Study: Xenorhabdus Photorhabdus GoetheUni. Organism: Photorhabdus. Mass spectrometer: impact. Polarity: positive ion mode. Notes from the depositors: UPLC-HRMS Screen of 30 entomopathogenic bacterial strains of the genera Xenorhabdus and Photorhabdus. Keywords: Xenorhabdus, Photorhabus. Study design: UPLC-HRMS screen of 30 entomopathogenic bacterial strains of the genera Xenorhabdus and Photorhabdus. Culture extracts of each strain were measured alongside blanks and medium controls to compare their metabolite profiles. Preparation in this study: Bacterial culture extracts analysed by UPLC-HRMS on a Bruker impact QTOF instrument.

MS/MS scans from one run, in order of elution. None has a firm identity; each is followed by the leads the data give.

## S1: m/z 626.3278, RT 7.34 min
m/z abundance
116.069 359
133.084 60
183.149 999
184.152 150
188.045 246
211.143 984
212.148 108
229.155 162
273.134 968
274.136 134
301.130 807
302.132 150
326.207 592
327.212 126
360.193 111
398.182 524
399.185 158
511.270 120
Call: Likely formula C31H43N7O7 ([M+H]+, ion C31H44N7O7+). Confidence 0.82.
Peak assignments: 116.069: C5H10NO2+; 183.149: C10H19N2O+; 188.045: C9H6N3O2+; 211.143: C11H19N2O2+; 398.182: C20H24N5O4+

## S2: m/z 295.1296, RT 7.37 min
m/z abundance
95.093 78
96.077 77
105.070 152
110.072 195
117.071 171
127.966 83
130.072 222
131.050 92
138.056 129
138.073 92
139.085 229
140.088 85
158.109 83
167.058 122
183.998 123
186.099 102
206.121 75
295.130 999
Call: Ion formula C17H20NaO3+; adduct and structure open. This ion alone may not settle the call.

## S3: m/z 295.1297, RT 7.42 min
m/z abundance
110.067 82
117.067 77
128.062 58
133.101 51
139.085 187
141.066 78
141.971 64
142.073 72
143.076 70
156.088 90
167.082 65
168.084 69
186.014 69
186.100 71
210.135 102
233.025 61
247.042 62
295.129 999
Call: Ion formula C17H20NaO3+; adduct and structure open. This ion alone may not settle the call.

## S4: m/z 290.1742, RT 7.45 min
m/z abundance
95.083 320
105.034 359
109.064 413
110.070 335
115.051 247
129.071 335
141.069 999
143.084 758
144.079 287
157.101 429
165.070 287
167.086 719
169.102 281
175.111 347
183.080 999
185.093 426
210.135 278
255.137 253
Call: Best ion formula, uncertain: C17H24NO3+. Confidence 0.63.
Peak assignments: 95.083: C7H11+; 105.034: C7H5O+; 109.064: C7H9O+; 141.069: C11H9+; 143.084: C11H11+; 144.079: C10H10N+; 157.101: C12H13+; 175.111: C12H15O+; 185.093: C13H13O+; 255.137: C17H19O2+

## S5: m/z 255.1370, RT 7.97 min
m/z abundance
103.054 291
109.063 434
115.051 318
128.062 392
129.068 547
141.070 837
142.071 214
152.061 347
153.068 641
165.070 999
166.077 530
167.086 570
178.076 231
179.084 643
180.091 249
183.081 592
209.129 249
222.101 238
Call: Ion formula C17H19O2+; adduct and structure open. Confidence 1.00.
Peak assignments: 103.054: C8H7+; 109.063: C7H9O+; 129.068: C10H9+; 141.070: C11H9+; 153.068: C12H9+; 167.086: C13H11+; 179.084: C14H11+; 209.129: C16H17+

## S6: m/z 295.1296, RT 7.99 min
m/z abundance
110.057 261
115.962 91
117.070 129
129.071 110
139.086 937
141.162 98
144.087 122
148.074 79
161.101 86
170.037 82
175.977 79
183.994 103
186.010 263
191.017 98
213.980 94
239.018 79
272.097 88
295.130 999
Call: Ion formula C17H20NaO3+; adduct and structure open. This ion alone may not settle the call. Much of the strong signal is not assigned to this ion.

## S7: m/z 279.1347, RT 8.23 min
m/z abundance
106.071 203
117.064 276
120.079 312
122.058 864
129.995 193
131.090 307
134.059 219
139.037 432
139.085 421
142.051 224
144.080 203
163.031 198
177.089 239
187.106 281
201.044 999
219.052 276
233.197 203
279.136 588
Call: Candidate ion formulas, none certain: C11H23N2O4S+ 0.09. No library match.

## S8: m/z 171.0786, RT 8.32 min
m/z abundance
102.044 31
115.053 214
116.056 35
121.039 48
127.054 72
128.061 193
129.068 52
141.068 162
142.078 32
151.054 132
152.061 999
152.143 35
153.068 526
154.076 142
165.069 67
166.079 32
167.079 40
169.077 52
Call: Best ion formula, uncertain: C12H11O+. The call may need more than this one scan. Confidence 0.73.
Peak assignments: 115.053: C9H7+; 127.054: C10H7+; 129.068: C10H9+; 141.068: C11H9+; 153.068: C12H9+

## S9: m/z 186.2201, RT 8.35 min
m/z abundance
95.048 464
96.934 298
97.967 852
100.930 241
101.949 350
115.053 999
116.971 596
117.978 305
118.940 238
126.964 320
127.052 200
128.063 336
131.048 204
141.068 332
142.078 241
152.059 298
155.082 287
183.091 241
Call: Best ion formula, uncertain: C12H28N+. A better scan would help confirm this. Much of the strong signal is not assigned to this ion.

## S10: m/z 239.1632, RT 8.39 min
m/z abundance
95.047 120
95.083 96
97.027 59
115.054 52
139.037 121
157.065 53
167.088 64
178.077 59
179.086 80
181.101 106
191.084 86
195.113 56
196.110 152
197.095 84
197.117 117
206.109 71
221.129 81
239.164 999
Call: Ion formula C14H23O3+; adduct and structure open. A better scan would help confirm this.

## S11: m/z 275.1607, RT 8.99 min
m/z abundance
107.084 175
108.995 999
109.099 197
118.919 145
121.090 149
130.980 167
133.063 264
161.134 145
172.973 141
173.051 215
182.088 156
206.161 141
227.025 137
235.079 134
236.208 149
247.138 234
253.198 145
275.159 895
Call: Ion formula C15H24NaO3+; adduct and structure open. This ion alone may not settle the call. Much of the strong signal is not assigned to this ion.

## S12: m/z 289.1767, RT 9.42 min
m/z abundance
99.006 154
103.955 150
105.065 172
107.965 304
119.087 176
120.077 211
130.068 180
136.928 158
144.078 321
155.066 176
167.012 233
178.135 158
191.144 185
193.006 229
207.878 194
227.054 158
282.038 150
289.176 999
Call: Ion formula C16H26NaO3+; adduct and structure open. This ion alone may not settle the call.

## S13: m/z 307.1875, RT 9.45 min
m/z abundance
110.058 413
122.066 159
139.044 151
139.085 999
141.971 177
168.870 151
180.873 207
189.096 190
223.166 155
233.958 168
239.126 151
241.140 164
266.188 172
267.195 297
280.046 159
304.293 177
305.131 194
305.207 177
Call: Neutral losses: C5H8 to 239.126. No formula scored well. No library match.

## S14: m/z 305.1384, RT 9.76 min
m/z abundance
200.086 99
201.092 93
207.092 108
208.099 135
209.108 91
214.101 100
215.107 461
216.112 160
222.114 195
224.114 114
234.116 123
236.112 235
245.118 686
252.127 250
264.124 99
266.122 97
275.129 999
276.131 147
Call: Reads as calcium adduct ion (CaC12H24N3O2Na+). Confidence 0.64.

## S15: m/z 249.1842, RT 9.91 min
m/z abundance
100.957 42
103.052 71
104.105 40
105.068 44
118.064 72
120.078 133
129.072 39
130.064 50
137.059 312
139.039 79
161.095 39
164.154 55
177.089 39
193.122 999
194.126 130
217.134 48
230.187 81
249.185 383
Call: Likely formula C16H24O2 ([M+H]+, ion C16H25O2+). Confidence 0.81.
Peak assignments: 103.052: C8H7+; 105.068: C8H9+; 137.059: C8H9O2+; 193.122: C12H17O2+; 249.185: precursor
